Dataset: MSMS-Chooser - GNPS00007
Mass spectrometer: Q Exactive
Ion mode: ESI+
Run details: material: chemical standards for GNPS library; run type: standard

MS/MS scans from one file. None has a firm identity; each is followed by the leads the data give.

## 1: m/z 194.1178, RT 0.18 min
strong (>30%): 135.044 [C8H7O2+ (loss of C3H9N)] 194.118 [C11H16NO2+ (precursor)]
medium (5-30%): 58.066 [C3H8N+] 84.960
weak (<5%): 102.971 107.050 [C7H7O+ (loss of C4H9NO)] 180.985
Tentatively (4-carboxyphenyl)methyl-trimethylazanium, C[N+](C)(C)Cc1ccc(C(=O)O)cc1 (C11H16NO2, [M]+).
Possible structures for C11H16NO2 [M]+ (probability): 0.53 (4-carboxyphenyl)methyl-trimethylazanium, C[N+](C)(C)Cc1ccc(C(=O)O)cc1; 0.05 (3-carboxyphenyl)methyl-trimethylazanium, C[N+](C)(C)Cc1cccc(C(=O)O)c1; 0.42 other

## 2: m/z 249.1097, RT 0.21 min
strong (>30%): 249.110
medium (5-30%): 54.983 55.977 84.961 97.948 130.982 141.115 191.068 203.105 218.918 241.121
Tentative composition C12H18NaO4+. The call may need more than this one scan.

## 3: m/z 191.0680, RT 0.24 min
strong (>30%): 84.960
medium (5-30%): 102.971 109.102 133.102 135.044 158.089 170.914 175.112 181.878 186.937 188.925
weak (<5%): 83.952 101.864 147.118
The ion is C9H12NaO3+. This ion alone may not settle the call. Much of the strong signal is not assigned to this ion.

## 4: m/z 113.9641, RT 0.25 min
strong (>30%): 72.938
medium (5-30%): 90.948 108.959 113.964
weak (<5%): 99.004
Reads as iron adduct ion (FeC2H4NO+).
